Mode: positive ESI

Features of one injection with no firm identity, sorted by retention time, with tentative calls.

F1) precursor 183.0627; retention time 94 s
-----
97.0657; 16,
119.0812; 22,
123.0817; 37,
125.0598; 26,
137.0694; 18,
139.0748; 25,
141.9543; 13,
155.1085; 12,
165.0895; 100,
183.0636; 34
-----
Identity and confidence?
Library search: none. No formula scored well. Fragments with one fitting formula: 119.0812 C4H11N2O2+.

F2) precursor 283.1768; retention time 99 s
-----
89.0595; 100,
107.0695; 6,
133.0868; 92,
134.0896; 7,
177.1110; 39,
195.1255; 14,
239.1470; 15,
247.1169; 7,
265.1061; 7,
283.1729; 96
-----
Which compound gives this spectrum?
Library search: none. No formula scored well. Fragments with one fitting formula: 107.0695 C4H11O3+, 89.0595 C4H9O2+. Commonly read as 89.0595 (polyethylene glycol unit), though other structures fit.

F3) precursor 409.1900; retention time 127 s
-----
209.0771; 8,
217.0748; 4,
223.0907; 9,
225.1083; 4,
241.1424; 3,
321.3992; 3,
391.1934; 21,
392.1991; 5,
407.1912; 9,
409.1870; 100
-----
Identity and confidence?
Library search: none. No formula scored well.

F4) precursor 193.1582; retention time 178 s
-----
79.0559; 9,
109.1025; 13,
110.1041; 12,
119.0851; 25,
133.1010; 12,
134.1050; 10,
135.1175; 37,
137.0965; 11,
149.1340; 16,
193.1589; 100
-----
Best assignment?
Best ion formula, uncertain: C13H21O+.

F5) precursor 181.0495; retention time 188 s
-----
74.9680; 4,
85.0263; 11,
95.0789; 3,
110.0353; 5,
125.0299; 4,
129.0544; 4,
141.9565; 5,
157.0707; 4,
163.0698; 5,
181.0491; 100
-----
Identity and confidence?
Best ion formula, uncertain: C9H9O4+. A better scan would help confirm this.

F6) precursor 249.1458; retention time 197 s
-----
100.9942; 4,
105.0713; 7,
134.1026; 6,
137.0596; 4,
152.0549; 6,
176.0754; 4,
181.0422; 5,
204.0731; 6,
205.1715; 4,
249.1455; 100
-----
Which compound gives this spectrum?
Best ion formula, uncertain: C13H22NaO3+.

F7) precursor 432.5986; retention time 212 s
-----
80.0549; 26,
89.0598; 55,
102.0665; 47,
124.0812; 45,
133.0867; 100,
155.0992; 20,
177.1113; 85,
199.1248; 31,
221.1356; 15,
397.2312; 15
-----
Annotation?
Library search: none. No formula scored well. Fragments with one fitting formula: 89.0598 C4H9O2+. Commonly read as 89.0598 (polyethylene glycol unit), though other structures fit.

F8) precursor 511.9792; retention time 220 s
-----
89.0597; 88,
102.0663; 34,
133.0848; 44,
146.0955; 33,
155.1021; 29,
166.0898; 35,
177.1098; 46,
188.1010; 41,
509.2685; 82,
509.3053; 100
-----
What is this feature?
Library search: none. No formula scored well. Fragments with one fitting formula: 146.0955 C10H12N+, 89.0597 C4H9O2+. Commonly read as 89.0597 (polyethylene glycol unit), though other structures fit.

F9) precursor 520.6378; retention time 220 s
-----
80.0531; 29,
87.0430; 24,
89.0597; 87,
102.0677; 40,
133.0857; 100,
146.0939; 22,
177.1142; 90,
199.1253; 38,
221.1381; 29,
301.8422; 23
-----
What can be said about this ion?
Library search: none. No formula scored well. Fragments with one fitting formula: 133.0857 C6H13O3+, 89.0597 C4H9O2+. Commonly read as 133.0857 (polyethylene glycol unit), 89.0597 (polyethylene glycol unit), though other structures fit.

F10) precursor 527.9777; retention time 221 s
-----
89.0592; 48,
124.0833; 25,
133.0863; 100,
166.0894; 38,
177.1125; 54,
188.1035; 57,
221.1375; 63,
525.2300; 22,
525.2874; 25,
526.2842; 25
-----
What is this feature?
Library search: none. No formula scored well. Fragments with one fitting formula: 133.0863 C6H13O3+, 89.0592 C4H9O2+. Commonly read as 133.0863 (polyethylene glycol unit), 89.0592 (polyethylene glycol unit), though other structures fit.

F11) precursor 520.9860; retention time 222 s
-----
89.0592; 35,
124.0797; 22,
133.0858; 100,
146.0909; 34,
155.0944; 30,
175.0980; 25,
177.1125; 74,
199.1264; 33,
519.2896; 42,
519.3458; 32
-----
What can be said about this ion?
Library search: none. No formula scored well. Fragments with one fitting formula: 133.0858 C6H13O3+, 89.0592 C4H9O2+. Commonly read as 133.0858 (polyethylene glycol unit), 89.0592 (polyethylene glycol unit), though other structures fit.

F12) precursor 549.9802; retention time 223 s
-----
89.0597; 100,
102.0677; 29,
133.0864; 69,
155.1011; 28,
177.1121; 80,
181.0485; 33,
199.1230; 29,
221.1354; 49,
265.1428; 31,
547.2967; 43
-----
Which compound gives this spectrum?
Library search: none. No formula scored well. Fragments with one fitting formula: 89.0597 C4H9O2+. Commonly read as 89.0597 (polyethylene glycol unit), though other structures fit.

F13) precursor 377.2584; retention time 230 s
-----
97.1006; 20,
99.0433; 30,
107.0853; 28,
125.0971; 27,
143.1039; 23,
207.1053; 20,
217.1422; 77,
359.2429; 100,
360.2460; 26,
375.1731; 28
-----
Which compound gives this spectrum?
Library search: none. No formula scored well. Fragments with one fitting formula: 107.0853 C8H11+, 97.1006 C7H13+.

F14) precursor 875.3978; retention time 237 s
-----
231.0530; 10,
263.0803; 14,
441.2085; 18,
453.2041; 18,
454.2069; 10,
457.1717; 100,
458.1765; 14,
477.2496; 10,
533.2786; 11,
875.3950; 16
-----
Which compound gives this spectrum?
Best ion formula, uncertain: C50H60NaO12+.

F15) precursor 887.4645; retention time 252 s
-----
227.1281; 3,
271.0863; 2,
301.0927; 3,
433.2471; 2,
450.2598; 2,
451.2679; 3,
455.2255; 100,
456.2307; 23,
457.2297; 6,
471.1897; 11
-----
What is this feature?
Best ion formula, uncertain: C42H72NaO18+.

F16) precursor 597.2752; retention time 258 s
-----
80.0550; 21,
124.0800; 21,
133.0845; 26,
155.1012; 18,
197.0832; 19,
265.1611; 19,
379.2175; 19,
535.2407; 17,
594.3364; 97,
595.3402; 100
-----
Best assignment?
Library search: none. No formula scored well.

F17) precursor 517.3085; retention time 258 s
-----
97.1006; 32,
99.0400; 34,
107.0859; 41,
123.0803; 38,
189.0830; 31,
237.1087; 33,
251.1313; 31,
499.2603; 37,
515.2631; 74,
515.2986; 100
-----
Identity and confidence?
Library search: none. No formula scored well. Fragments with one fitting formula: 123.0803 C8H11O+, 107.0859 C8H11+, 97.1006 C7H13+.

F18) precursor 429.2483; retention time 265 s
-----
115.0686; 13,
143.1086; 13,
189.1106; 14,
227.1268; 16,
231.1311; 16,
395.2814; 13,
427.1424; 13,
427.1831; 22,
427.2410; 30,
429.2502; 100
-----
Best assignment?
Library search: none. No formula scored well.

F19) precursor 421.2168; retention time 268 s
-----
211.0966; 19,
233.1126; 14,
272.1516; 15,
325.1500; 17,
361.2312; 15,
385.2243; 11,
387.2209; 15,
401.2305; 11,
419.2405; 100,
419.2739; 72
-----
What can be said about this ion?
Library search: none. No formula scored well.

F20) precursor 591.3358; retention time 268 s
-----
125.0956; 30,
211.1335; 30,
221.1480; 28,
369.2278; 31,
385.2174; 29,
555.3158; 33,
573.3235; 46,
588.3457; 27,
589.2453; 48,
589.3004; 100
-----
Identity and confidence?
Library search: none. No formula scored well. Neutral losses: H2O to 573.3235. Fragments with one fitting formula: 125.0956 C8H13O+.

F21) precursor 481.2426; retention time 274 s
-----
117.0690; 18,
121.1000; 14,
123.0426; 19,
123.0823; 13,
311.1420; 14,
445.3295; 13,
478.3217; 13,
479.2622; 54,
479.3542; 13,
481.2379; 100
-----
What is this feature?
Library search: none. No formula scored well. Fragments with one fitting formula: 117.0690 C9H9+.

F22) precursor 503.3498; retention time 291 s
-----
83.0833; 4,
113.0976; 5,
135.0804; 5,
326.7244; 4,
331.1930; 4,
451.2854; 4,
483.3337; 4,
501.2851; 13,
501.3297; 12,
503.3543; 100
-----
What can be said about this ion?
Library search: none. No formula scored well. Fragments with one fitting formula: 135.0804 C9H11O+.

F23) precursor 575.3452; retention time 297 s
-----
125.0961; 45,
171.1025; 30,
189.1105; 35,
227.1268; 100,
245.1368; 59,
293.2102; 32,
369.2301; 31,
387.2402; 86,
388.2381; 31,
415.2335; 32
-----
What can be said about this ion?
Best ion formula, uncertain: C29H51O11+. A better scan would help confirm this.

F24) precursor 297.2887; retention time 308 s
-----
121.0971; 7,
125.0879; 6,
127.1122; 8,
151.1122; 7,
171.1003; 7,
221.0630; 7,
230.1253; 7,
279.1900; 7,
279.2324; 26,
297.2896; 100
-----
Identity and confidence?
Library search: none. No formula scored well.

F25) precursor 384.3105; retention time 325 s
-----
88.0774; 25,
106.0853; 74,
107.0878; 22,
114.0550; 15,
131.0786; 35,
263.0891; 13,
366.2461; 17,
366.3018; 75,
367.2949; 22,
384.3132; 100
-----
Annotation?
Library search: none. No formula scored well. Fragments with one fitting formula: 114.0550 C5H8NO2+, 106.0853 C4H12NO2+.

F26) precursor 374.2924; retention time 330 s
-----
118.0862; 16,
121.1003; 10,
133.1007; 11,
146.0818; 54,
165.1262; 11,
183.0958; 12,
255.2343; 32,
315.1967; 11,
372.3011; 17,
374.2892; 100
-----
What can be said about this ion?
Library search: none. No formula scored well. Fragments with one fitting formula: 133.1007 C10H13+, 121.1003 C9H13+, 118.0862 C5H12NO2+.

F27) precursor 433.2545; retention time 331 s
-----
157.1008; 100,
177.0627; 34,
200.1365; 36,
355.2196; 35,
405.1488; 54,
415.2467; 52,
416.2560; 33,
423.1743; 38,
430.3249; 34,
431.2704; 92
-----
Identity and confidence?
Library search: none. No formula scored well. Fragments with one fitting formula: 157.1008 C12H13+.

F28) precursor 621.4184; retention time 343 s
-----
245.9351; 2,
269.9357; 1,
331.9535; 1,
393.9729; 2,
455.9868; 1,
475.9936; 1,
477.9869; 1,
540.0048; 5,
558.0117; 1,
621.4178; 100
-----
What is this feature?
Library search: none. No formula scored well.

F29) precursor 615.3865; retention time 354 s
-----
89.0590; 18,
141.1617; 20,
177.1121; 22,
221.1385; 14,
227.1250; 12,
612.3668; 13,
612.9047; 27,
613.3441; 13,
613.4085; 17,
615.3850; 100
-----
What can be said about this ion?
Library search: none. No formula scored well. Fragments with one fitting formula: 89.0590 C4H9O2+. Commonly read as 89.0590 (polyethylene glycol unit), though other structures fit.

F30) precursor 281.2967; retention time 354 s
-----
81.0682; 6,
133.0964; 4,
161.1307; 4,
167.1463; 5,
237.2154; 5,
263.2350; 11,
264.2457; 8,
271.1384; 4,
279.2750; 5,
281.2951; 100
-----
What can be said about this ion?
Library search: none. No formula scored well.
